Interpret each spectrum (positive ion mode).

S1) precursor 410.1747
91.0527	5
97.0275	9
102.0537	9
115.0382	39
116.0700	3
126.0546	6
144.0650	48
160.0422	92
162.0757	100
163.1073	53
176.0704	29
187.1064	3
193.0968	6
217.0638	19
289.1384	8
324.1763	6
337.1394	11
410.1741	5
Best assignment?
Likely magnesium adduct ion: MgC17H31O8Na+. It comes off at 93 s.

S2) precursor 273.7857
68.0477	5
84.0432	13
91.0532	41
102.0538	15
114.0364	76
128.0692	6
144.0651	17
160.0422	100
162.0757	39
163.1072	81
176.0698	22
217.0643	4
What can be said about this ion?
Unknown. It comes off at 97 s.

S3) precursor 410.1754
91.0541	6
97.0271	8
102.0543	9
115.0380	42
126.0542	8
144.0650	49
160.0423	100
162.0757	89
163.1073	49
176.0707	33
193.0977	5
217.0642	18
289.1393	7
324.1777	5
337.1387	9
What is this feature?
Likely magnesium adduct ion: MgC17H31O8Na+. It comes off at 126 s.

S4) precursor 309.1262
91.0531	27	C7H7+ benzyl/tropylium
100.0385	18	C4H6NO2+
102.0362	4	C4H8NS+
113.0284	3
128.0521	80	C6H10NS+
136.0754	11	C8H10NO+ (piece *NC(=O)Cc1ccccc1)
146.0621	4	C6H12NOS+
174.0581	63	C7H12NO2S+ (piece *CC1NC(C(=O)O)C(C)(C)S1)
177.1019	9	C10H13N2O+
263.1210	9	C14H19N2OS+ (loss of CH2O2)
309.1265	100	precursor
Best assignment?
Likely benzylpenilloic acid, CC1(C)SC(CNC(=O)Cc2ccccc2)NC1C(=O)O (C15H20N2O3S, [M+H]+). Likely class: Carboxylic acids and derivatives. It comes off at 287 s.
Chance of each structure for C15H20N2O3S [M+H]+: benzylpenilloic acid, CC1(C)SC(CNC(=O)Cc2ccccc2)NC1C(=O)O, p=79%; not listed, p=21%

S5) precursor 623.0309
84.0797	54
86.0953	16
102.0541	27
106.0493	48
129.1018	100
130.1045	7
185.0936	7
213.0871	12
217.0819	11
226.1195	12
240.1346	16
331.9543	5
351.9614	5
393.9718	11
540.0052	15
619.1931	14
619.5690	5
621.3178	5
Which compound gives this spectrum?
Fragments with one fitting formula: 106.0493 C3H8NO3+, 102.0541 C4H8NO2+, 86.0953 C5H12N+, 84.0797 C5H10N+. Commonly read as 86.0953 (leucine or isoleucine immonium), 84.0797 (lysine or pipecolate immonium), though other structures fit. It comes off at 292 s.

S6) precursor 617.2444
84.0797	30	C5H10N+
102.0541	12	C4H8NO2+
106.0488	13	C3H8NO3+
129.1015	41	C6H13N2O+
174.0578	40	C7H12NO2S+
213.0883	5
226.1189	5
309.1267	100
Identity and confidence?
Composition C30H41N4O6S2+; not identified further. A better scan would help confirm this. It comes off at 294 s.

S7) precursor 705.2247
128.0524	12	C6H10NS+
136.0753	6	C8H10NO+
160.0424	55	C6H10NO2S+
174.0582	52	C7H12NO2S+
177.1022	9	C10H13N2O+
217.0641	9
263.1215	10
309.1270	50
335.1065	4
353.1165	100
Best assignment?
Ion formula probably C32H41N4O10S2+. Likely class: Carboxylic acids and derivatives. It comes off at 298 s.

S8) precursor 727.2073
116.0696	4	C5H10NO2+
160.0426	14	C6H10NO2S+
253.1314	100
331.1093	43
353.1176	26
375.0990	92
What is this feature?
Tentatively Benzylpenicilloic acid, CC1(C)SC(C(NC(=O)Cc2ccccc2)C(=O)O)NC1C(=O)O (C16H20N2O5S, [2M+Na]+). Likely class: Carboxylic acids and derivatives. Another ion of the same compound would help confirm this. It comes off at 300 s.

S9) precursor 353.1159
87.0251	11	C4H7S+
91.0532	41	C7H7+ benzyl/tropylium
100.0385	25	C4H6NO2+
114.0365	33	C5H8NS+
128.0522	100	C6H10NS+
129.0554	8
136.0752	14	C8H10NO+ (piece *NC(=O)Cc1ccccc1)
146.0629	6	C6H12NOS+
160.0422	100	C6H10NO2S+ (piece *C1NC(C(=O)O)C(C)(C)S1)
174.0580	66	C7H12NO2S+
177.1019	11	C10H13N2O+
217.0641	14	C8H13N2O3S+
220.0424	5	C11H10NO2S+
263.1214	11	C14H19N2OS+ (loss of C2H2O4)
309.1265	98	C15H21N2O3S+ (loss of CO2)
310.1297	19
335.1061	8	C16H19N2O4S+ (loss of H2O)
353.1166	24	precursor
What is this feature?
Likely Benzylpenicilloic acid, CC1(C)SC(C(NC(=O)Cc2ccccc2)C(=O)O)NC1C(=O)O (C16H20N2O5S, [M+H]+). It comes off at 302 s.
Chance of each structure for C16H20N2O5S [M+H]+: Benzylpenicilloic acid, CC1(C)SC(C(NC(=O)Cc2ccccc2)C(=O)O)NC1C(=O)O, p=70%; CC1(C)C(C(=O)O)N2C(=O)C(NC(=O)Cc3ccccc3)C2[SH]1O, p=7%; not listed, p=23%

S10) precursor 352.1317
91.0531	34	C7H7+
109.0281	6	C6H5O2+
114.0365	26	C5H8NS+
128.0523	81	C6H10NS+
136.0752	13	C8H10NO+
141.0698	31	C11H9+
153.0003	19	C7H5O2S+
160.0425	100	C6H10NO2S+
174.0586	66	C7H12NO2S+
177.1024	11	C10H13N2O+
181.0643	15
197.0597	28	C13H9O2+
217.0643	15	C8H13N2O3S+
220.0442	5
245.0965	9
261.0220	74
273.0914	46
309.1271	93	C15H21N2O3S+ (loss of HNCO)
What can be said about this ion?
Ion formula probably C16H22N3O4S+. Another ion of the same compound would help confirm this. It comes off at 316 s.

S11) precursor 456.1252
70.0638	4
91.0534	10	C7H7+
114.0367	26	C5H8NS+
116.0700	3
122.0263	10	C3H8NO2S+
148.0753	6	C9H10NO+
160.0425	100	C6H10NO2S+
176.0706	28	C10H10NO2+
202.0322	6
217.0642	18
220.0431	12
297.0905	13
335.1066	10
456.1255	5	precursor
What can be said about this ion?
[M+H]+ of C19H25N3O6S2; a weak lead is benzylpenicilloyl-cysteine, CC1(C)SC(C(NC(=O)Cc2ccccc2)C(=O)NC(CS)C(=O)O)NC1C(=O)O or something close to it. Likely class: Carboxylic acids and derivatives. It comes off at 348 s.
Chance of each structure for C19H25N3O6S2 [M+H]+: benzylpenicilloyl-cysteine, CC1(C)SC(C(NC(=O)Cc2ccccc2)C(=O)NC(CS)C(=O)O)NC1C(=O)O, p=60%; not listed, p=40%

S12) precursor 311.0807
108.0439	40	C6H6NO+
154.0604	5	C6H8N3O2+ (piece *Nc1cc(OC)nc(OC)n1)
156.0766	51	C6H10N3O2+ (piece *Nc1cc(OC)nc(OC)n1)
173.0596	5
311.0811	100	precursor
Best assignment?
Likely Sulfadimethoxine, COc1cc(NS(=O)(=O)c2ccc(N)cc2)nc(OC)n1 (C12H14N4O4S, [M+H]+). Likely class: Benzene and substituted derivatives. It comes off at 354 s.
Chance of each structure for C12H14N4O4S [M+H]+: Sulfadimethoxine, COc1cc(NS(=O)(=O)c2ccc(N)cc2)nc(OC)n1, p=81%; Sulfadoxine, COc1ncnc(NS(=O)(=O)c2ccc(N)cc2)c1OC, p=10%; sulphamoprine, COc1cc(OC)nc(NS(=O)(=O)c2ccc(N)cc2)n1, p=6%; not listed, p=3%

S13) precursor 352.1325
91.0535	10	C7H7+
114.0362	27	C5H8NS+
141.0692	23	C11H9+
160.0425	100	C6H10NO2S+
176.0704	74	C10H10NO2+
181.0648	11	C13H9O+
197.0592	24
245.0963	5
261.0215	63
273.0911	42
Identity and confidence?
[M+NH4]+ of C16H18N2O4S; a weak lead is Penicillin G, CC1(C)SC2C(NC(=O)Cc3ccccc3)C(=O)N2C1C(=O)O or something close to it. Likely class: Peptidomimetics. It comes off at 367 s.
Chance of each structure: Penicillin G, CC1(C)SC2C(NC(=O)Cc3ccccc3)C(=O)N2C1C(=O)O as [M+NH4]+, p=62%; Epicillin, CC1(C)SC2C(NC(=O)C(N)C3=CCC=CC3)C(=O)N2C1C(=O)O as [M+H]+, p=9%; not listed, p=29%

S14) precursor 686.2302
160.0423	100	C6H10NO2S+
176.0704	66	C10H10NO2+
335.1063	48
353.1170	5
What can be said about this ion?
[2M+NH4]+ of C16H18N2O4S; a weak lead is Penicillin G, CC1(C)SC2C(NC(=O)Cc3ccccc3)C(=O)N2C1C(=O)O or something close to it. Another ion of the same compound would help confirm this. It comes off at 376 s.

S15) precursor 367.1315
70.0636	8	C4H8N+
87.0253	6	C4H7S+
91.0533	30	C7H7+
114.0365	30	C5H8NS+
116.0698	6	C5H10NO2+
160.0424	100	C6H10NO2S+
161.0456	7
172.0427	6	C7H10NO2S+
176.0709	5	C10H10NO2+
200.0381	6	C8H10NO3S+
202.0320	16	C11H8NOS+
203.0818	10	C11H11N2O2+
208.0967	13	C11H14NO3+
217.0643	26
220.0428	22	C11H10NO2S+
232.0638	5	C9H14NO4S+
335.1064	27	C16H19N2O4S+ (loss of CH4O)
367.1322	34	precursor
Which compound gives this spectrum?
Ion formula probably C17H23N2O5S+. It comes off at 396 s.

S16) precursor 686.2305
114.0363	4
160.0422	100	C6H10NO2S+
161.0450	7
176.0703	73	C10H10NO2+
177.0735	7
189.0696	4
335.1060	58
352.1330	4
357.0887	3
Annotation?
[2M+NH4]+ of C16H18N2O4S; a weak lead is Penicillin G, CC1(C)SC2C(NC(=O)Cc3ccccc3)C(=O)N2C1C(=O)O or something close to it. Another ion of the same compound would help confirm this. It comes off at 407 s.

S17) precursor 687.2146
70.0645	4
114.0363	10	C5H8NS+
128.0522	16	C6H10NS+
160.0424	100	C6H10NO2S+
174.0580	46	C7H12NO2S+
176.0709	30	C10H10NO2+
217.0642	39
309.1271	27
353.1167	88
What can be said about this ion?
[M+H]+ of C32H38N4O9S2; a weak lead is CC1(C)SC(C(NC(=O)Cc2ccccc2)C(=O)N2C(C(NC(=O)Cc3ccccc3)C(=O)O)SC(C)(C)C2C(=O)O)NC1C(=O)O or something close to it. It comes off at 442 s.
Chance of each structure for C32H38N4O9S2 [M+H]+: CC1(C)SC(C(NC(=O)Cc2ccccc2)C(=O)N2C(C(NC(=O)Cc3ccccc3)C(=O)O)SC(C)(C)C2C(=O)O)NC1C(=O)O, p=55%; not listed, p=45%

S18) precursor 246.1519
76.0196	4
81.0687	15	C6H9+
86.9892	12	C3H3OS+
95.0844	7	C7H11+
101.0411	4	C5H9S+
142.1589	27	C9H20N+
200.1467	13	C11H22NS+ (loss of CH2O2)
226.1800	37
229.1258	33	C12H21O2S+ (loss of NH3)
246.1523	100	precursor
Annotation?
Composition C12H24NO2S+; not identified further. It comes off at 464 s.

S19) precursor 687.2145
91.0533	6	C7H7+
128.0525	27	C6H10NS+
160.0424	100	C6H10NO2S+
174.0583	60	C7H12NO2S+
176.0705	16	C10H10NO2+
202.0316	5
217.0639	58
218.0685	5
220.0428	23
263.1220	16
309.1274	34
353.1168	85
528.1797	10
687.2139	23	precursor
Identity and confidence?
[M+H]+ of C32H38N4O9S2; a weak lead is CC1(C)SC(C(NC(=O)Cc2ccccc2)C(=O)N2C(C(NC(=O)Cc3ccccc3)C(=O)O)SC(C)(C)C2C(=O)O)NC1C(=O)O or something close to it. It comes off at 485 s.
Chance of each structure for C32H38N4O9S2 [M+H]+: CC1(C)SC(C(NC(=O)Cc2ccccc2)C(=O)N2C(C(NC(=O)Cc3ccccc3)C(=O)O)SC(C)(C)C2C(=O)O)NC1C(=O)O, p=53%; not listed, p=47%

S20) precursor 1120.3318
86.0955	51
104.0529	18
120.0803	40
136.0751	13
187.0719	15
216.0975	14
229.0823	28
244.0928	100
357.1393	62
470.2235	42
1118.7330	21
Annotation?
Fragments with one fitting formula: 120.0803 C8H10N+, 86.0955 C5H12N+. Commonly read as 120.0803 (phenylalanine immonium), 86.0955 (leucine or isoleucine immonium), though other structures fit. It comes off at 554 s.

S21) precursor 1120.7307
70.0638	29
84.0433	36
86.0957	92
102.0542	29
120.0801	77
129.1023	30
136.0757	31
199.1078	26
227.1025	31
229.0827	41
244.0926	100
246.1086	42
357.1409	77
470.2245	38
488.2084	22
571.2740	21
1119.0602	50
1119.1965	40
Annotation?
Fragments with one fitting formula: 136.0757 C8H10NO+, 129.1023 C6H13N2O+, 120.0801 C8H10N+, 102.0542 C4H8NO2+, 86.0957 C5H12N+, 70.0638 C4H8N+. Commonly read as 136.0757 (tyrosine immonium), 120.0801 (phenylalanine immonium), 86.0957 (leucine or isoleucine immonium), though other structures fit. It comes off at 554 s.

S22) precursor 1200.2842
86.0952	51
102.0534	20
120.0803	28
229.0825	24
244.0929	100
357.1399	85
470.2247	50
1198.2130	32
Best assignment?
Fragments with one fitting formula: 120.0803 C8H10N+, 102.0534 C4H8NO2+, 86.0952 C5H12N+. Commonly read as 120.0803 (phenylalanine immonium), 86.0952 (leucine or isoleucine immonium), though other structures fit. It comes off at 555 s.

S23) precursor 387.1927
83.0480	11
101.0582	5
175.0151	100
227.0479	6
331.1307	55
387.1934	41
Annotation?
Ion formula probably C21H27N2O5+. A better scan would help confirm this. It comes off at 598 s.

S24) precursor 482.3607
86.0954	26	C5H12N+
104.1064	100	C5H14NO+
124.9995	26	C2H6O4P+
184.0732	49
339.2888	8	C21H39O3+
482.3600	63	precursor
Identity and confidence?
Likely the lipid LPC O-16:0 (C24H52NO6P, [M+H]+). It comes off at 722 s.

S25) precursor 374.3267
69.0682	11	C5H9+
83.0843	22	C6H11+
95.0848	32	C7H11+
97.1003	21	C7H13+
109.1004	17	C8H13+
121.1007	26	C9H13+
123.1165	7	C9H15+
135.1163	25	C10H15+
137.1324	3
149.1321	10	C11H17+
163.1479	3
247.2420	27	C18H31+
265.2526	100	C18H33O+
339.2895	47	C21H39O3+ (loss of H2O + NH3)
357.2997	23	C21H41O4+ (loss of NH3)
Annotation?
Tentatively the lipid MG 18:1 (C21H40O4, [M+NH4]+). It comes off at 900 s.

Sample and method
Organism: Mus musculus
Mass spectrometer: impact II
Preparation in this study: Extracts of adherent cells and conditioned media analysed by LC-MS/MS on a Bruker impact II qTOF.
Sample metadata: time: 24 h post exposure; treatment: unexposed control; strain: RAW264.7; material: cells
Title: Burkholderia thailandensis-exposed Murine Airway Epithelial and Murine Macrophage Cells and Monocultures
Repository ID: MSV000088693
